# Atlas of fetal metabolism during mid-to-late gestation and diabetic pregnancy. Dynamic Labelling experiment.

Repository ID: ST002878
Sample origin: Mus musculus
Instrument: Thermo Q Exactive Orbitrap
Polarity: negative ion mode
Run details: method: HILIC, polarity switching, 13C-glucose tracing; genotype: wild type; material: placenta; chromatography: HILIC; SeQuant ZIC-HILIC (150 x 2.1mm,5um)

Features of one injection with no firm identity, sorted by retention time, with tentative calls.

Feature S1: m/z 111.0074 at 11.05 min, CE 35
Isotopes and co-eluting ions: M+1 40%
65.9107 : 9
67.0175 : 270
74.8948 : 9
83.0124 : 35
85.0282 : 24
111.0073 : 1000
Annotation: Mass differences fit CO to 83.0124, CO2 to 67.0175.

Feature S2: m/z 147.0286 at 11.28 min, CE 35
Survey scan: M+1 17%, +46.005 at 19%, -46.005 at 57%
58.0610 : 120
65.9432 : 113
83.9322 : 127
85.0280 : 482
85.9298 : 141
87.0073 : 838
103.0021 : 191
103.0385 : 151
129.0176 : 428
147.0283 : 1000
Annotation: Mass differences fit H2O to 129.0176, CO2 to 103.0385, C2H4O2 to 87.0073.

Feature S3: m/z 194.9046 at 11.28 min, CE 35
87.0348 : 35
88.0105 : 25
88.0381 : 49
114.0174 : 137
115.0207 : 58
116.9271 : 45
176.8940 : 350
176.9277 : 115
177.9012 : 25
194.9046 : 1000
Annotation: Reads as inorganic or metal-containing ion.

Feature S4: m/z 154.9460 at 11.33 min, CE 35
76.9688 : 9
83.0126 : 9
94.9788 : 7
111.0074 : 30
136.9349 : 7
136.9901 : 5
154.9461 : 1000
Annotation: Reads as inorganic or metal-containing ion. A better scan would help confirm this.

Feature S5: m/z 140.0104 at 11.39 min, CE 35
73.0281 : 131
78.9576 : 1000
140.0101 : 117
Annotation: Ion formula probably C2H7NO4P-. A better scan would help confirm this.

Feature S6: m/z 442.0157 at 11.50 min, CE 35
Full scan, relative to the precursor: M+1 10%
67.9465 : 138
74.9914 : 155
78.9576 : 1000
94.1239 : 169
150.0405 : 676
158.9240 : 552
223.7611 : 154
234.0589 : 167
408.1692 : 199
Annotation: Likely Guanosine diphosphate, Nc1nc(=O)c2ncn(C3OC(COP(=O)(O)OP(=O)(O)O)C(O)C3O)c2[nH]1 (C10H15N5O11P2, [M-H]-).

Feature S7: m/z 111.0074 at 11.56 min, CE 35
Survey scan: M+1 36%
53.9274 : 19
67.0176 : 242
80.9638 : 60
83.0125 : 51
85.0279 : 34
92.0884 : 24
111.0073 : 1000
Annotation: Mass differences fit CO to 83.0125, CO2 to 67.0176.

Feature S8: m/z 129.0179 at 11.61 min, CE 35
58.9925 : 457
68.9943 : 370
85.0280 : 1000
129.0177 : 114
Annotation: Ion formula probably C5H5O4-. The spectrum may be mixed.

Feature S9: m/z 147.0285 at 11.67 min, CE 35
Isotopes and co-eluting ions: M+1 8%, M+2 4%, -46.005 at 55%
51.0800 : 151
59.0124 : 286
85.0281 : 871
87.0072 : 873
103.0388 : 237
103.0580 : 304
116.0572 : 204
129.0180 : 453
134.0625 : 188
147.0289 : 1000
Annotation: Composition C5H7O5-; not identified further.

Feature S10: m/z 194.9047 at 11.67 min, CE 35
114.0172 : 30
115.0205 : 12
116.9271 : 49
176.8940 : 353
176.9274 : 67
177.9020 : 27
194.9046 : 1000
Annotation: Reads as inorganic or metal-containing ion.

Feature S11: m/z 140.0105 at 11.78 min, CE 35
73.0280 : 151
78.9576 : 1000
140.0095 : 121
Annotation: Reads as inorganic or metal-containing ion.

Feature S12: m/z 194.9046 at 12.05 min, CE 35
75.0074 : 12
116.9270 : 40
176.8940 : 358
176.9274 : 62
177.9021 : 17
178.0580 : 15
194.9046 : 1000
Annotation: Reads as inorganic or metal-containing ion.

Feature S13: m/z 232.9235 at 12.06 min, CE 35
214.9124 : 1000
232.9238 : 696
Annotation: Reads as inorganic or metal-containing ion. A better scan would help confirm this.

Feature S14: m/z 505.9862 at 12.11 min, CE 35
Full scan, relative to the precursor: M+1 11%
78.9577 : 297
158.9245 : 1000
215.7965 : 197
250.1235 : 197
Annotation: Likely formula C10H16N5O13P3 ([M-H]-, ion C10H15N5O13P3-). Some main peaks are unassigned, so the spectrum may be mixed.

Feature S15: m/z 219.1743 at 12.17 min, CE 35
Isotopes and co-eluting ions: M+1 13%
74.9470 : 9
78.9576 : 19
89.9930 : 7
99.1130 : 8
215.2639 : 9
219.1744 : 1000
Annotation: Ion formula probably C15H23O-.

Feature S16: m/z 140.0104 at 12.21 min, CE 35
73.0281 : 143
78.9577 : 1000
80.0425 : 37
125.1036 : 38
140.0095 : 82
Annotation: Composition C2H7NO4P-; not identified further. A better scan would help confirm this. The spectrum may be mixed.

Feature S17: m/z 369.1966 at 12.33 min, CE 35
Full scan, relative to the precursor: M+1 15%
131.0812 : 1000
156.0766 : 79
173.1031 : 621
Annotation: Unassigned.

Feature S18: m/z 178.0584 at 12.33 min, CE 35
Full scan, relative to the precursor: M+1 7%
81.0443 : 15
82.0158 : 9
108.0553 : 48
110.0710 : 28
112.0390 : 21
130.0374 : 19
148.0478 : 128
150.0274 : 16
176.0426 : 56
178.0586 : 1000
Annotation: Mass differences fit C2H4 to 150.0274, CH2O to 148.0478.

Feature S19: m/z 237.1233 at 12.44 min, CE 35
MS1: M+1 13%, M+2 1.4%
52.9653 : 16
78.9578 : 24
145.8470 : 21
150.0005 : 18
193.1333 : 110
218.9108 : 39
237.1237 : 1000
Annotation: Ion formula probably C12H17N2O3-. A better scan would help confirm this.

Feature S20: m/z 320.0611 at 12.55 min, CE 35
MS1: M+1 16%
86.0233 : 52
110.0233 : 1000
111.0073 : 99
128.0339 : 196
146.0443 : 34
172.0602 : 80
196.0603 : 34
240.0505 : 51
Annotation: Ion formula probably C11H14NO10-. This ion alone may not settle the call.

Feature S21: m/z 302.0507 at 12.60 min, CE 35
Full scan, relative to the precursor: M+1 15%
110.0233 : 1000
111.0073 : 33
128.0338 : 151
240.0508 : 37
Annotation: Composition C11H12NO9-; not identified further. This ion alone may not settle the call.

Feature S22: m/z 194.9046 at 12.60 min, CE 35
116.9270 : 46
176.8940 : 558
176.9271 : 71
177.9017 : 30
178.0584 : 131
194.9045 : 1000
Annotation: Reads as inorganic or metal-containing ion.

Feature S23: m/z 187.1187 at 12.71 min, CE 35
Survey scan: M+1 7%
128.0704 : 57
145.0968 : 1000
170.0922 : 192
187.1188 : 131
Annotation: Likely formula C7H16N4O2 ([M-H]-, ion C7H15N4O2-).

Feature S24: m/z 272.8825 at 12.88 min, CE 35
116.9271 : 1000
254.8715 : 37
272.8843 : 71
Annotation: Reads as inorganic or metal-containing ion. A better scan would help confirm this.

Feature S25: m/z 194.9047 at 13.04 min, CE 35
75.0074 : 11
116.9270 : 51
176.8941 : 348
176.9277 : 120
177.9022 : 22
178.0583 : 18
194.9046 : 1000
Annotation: Reads as inorganic or metal-containing ion.

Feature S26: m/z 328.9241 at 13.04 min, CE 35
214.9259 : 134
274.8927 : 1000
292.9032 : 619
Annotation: Reads as inorganic or metal-containing ion.

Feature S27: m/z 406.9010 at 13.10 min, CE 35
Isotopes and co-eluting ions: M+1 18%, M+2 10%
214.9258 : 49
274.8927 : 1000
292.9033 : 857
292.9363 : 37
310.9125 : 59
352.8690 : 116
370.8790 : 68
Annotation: Reads as inorganic or metal-containing ion.

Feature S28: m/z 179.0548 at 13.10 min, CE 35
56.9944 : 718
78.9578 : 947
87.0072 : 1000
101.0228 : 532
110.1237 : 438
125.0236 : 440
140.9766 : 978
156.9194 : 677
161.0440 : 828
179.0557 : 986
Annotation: Ion formula probably C6H11O6-. A better scan would help confirm this. Some main peaks are unassigned, so the spectrum may be mixed. The spectrum may be mixed.

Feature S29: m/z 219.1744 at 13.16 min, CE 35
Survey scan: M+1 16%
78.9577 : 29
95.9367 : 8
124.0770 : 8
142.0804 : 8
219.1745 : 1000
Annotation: Ion formula probably C15H23O-.

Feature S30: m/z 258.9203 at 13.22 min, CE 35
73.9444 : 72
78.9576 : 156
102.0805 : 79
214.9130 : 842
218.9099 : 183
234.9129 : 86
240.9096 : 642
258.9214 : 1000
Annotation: Reads as inorganic or metal-containing ion.

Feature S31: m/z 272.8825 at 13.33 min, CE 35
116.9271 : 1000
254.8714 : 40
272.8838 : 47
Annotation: Reads as inorganic or metal-containing ion.

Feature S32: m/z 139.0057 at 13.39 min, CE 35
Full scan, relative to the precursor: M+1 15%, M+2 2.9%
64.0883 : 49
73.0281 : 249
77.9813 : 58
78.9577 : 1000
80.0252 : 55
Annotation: Reads as inorganic or metal-containing ion. A better scan would help confirm this.

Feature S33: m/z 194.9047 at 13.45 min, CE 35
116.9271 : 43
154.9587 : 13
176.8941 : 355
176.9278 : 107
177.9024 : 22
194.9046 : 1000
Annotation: Reads as inorganic or metal-containing ion.

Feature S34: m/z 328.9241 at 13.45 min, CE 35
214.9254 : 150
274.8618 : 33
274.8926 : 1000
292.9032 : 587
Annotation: Reads as inorganic or metal-containing ion.
